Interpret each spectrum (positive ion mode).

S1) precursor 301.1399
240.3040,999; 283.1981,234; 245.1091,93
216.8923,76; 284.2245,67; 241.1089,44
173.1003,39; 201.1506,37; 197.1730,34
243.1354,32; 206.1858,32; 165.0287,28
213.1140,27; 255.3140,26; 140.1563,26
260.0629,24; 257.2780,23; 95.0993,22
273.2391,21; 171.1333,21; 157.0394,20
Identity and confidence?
Ion formula C16H22NaO4+; adduct and structure open. Another ion of the same compound would help confirm this. RT 998 s.

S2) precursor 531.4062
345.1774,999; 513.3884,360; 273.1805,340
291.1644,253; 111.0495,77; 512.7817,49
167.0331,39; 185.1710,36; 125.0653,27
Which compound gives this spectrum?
Tentative composition C30H59O5S+. This scan alone may not settle the call. Much of the strong signal is not assigned to this ion. RT 1000 s.

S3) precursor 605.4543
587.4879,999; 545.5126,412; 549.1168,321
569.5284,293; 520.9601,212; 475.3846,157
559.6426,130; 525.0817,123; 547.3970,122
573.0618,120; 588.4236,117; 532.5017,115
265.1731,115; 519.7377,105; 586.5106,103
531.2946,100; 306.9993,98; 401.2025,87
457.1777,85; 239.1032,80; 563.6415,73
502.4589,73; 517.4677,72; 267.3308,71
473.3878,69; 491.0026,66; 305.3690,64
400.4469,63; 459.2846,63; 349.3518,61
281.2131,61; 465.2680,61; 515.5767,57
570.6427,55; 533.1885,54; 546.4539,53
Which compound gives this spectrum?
Tentative composition C40H61O4+. This scan alone may not settle the call. Much of the strong signal is not assigned to this ion. RT 1008 s.

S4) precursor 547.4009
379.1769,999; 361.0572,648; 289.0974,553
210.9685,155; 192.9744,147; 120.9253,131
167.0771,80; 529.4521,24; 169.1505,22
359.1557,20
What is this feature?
Tentative composition C30H59O6S+. This scan alone may not settle the call. Much of the strong signal is not assigned to this ion. RT 1010 s.

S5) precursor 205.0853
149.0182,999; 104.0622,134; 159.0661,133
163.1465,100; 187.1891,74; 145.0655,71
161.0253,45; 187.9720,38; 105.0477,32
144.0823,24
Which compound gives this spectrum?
Ion formula C12H13O3+; adduct and structure open. This scan alone may not settle the call. Much of the strong signal is not assigned to this ion. RT 1011 s.

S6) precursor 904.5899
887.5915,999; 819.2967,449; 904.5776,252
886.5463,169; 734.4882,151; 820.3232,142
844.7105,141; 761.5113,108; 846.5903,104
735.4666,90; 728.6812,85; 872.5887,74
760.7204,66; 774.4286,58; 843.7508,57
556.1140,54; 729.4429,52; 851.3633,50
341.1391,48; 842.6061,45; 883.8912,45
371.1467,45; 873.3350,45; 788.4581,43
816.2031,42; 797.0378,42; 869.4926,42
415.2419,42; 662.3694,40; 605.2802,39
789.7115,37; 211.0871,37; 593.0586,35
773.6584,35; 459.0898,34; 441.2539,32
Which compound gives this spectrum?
Tentative composition C47H87NO13P+. RT 1024 s.

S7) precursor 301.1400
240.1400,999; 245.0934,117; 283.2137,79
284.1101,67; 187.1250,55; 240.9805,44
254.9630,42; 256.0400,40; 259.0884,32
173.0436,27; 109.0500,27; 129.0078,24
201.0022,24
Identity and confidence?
Ion formula C16H22NaO4+; adduct and structure open. Another ion of the same compound would help confirm this. RT 1026 s.

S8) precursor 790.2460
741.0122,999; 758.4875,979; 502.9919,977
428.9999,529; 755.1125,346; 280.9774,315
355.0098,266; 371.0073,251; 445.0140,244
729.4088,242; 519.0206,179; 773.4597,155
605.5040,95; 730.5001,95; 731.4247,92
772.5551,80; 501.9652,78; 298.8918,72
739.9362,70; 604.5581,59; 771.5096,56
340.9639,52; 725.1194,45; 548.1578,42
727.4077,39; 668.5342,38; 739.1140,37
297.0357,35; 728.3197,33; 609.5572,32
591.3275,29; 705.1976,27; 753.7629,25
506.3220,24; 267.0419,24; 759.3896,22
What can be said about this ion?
Likely siloxane background ion. This scan alone may not settle the call. Confidence 0.93. RT 1027 s.

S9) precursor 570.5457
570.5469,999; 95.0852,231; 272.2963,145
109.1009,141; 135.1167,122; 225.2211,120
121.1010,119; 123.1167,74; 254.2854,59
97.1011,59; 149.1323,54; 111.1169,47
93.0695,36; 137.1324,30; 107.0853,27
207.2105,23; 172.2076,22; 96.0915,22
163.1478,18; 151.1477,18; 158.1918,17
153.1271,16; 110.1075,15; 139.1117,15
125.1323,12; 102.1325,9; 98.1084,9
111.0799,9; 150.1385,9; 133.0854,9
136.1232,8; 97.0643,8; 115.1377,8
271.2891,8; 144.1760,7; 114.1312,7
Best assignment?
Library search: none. Formula: undetermined. Small ions: 163.1478 C12H19+, 153.1271 C10H17O+, 151.1477 C11H19+, 149.1323 C11H17+, 139.1117 C9H15O+, 137.1324 C10H17+, 135.1167 C10H15+, 125.1323 C9H17+, 123.1167 C9H15+, 121.1010 C9H13+, 111.1169 C8H15+, 109.1009 C8H13+, 107.0853 C8H11+, 97.1011 C7H13+, 95.0852 C7H11+, 93.0695 C7H9+. RT 1028 s.

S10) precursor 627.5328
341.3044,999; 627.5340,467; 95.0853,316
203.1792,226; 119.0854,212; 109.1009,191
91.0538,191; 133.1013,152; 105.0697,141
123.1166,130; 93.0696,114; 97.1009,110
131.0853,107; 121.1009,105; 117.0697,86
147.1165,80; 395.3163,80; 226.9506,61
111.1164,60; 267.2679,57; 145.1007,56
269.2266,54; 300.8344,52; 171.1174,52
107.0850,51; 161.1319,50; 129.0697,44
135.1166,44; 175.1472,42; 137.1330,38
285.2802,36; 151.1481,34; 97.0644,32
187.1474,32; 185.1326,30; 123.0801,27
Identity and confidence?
Tentative composition C41H71O4+. RT 1029 s.
Fragment ions: 91.0538 C7H7+ | 93.0696 C7H9+ | 95.0853 C7H11+ | 97.1009 C7H13+ | 105.0697 C8H9+ | 107.0850 C8H11+ | 109.1009 C8H13+ | 111.1164 C8H15+ | 117.0697 C9H9+ | 119.0854 C9H11+ | 121.1009 C9H13+ | 123.1166 C9H15+ | 129.0697 C10H9+ | 131.0853 C10H11+ | 133.1013 C10H13+ | 135.1166 C10H15+ | 145.1007 C11H13+ | 147.1165 C11H15+ | 161.1319 C12H17+ | 171.1174 C13H15+ | 175.1472 C13H19+ | 203.1792 C15H23+ | 267.2679 C18H35O+ | 269.2266 C20H29+ | 341.3044 C21H41O3+ | 395.3163 C24H43O4+ | 627.5340 C41H71O4+ precursor

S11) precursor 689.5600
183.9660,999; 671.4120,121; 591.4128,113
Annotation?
Tentative composition C38H78N2O6P+. This scan alone may not settle the call. RT 1031 s.

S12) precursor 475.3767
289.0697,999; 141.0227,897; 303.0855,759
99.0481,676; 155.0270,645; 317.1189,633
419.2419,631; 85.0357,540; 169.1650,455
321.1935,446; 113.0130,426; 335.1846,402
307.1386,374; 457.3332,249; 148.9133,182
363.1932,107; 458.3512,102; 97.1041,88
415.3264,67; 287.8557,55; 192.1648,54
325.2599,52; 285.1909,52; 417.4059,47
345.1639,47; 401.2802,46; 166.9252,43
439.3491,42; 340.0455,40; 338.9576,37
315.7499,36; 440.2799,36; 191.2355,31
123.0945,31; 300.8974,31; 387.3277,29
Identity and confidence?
Tentative composition C30H51O4+. This scan alone may not settle the call. Much of the strong signal is not assigned to this ion. RT 1034 s.

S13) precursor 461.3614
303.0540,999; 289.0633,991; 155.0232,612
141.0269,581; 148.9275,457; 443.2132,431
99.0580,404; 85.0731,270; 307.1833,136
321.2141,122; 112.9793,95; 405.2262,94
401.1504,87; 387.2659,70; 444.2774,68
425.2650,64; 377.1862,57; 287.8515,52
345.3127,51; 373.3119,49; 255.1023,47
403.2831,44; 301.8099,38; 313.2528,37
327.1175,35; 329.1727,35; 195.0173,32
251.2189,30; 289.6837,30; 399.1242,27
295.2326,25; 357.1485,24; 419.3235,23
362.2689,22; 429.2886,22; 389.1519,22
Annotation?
Ion formula C29H49O4+; adduct and structure open. This scan alone may not settle the call. Much of the strong signal is not assigned to this ion. RT 1038 s.

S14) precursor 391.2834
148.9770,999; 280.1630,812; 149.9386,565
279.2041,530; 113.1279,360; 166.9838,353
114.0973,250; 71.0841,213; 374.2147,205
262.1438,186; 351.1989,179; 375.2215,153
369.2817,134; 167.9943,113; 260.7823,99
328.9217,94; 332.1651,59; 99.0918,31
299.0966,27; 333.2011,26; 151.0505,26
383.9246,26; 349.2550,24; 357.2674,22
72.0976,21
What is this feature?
Tentative composition C24H39O4+. This scan alone may not settle the call. Much of the strong signal is not assigned to this ion. RT 1039 s.

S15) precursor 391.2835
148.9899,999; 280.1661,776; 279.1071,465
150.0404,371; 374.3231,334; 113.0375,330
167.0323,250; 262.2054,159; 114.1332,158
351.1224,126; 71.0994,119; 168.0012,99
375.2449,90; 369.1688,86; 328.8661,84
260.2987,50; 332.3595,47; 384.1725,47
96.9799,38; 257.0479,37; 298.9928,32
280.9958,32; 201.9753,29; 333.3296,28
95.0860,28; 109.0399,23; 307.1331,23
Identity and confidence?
C24H39O4+; most likely C24H38O4 as [M+H]+. No structure assigned. Much of the strong signal is not assigned to this ion. RT 1063 s.

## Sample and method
Acquired on: LTQ Velos ETD
Study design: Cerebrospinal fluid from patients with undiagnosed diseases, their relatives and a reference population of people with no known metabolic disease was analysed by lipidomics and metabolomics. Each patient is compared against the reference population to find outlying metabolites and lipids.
Method: LC-MS/MS lipidomics, positive mode
Run type: pooled QC
Data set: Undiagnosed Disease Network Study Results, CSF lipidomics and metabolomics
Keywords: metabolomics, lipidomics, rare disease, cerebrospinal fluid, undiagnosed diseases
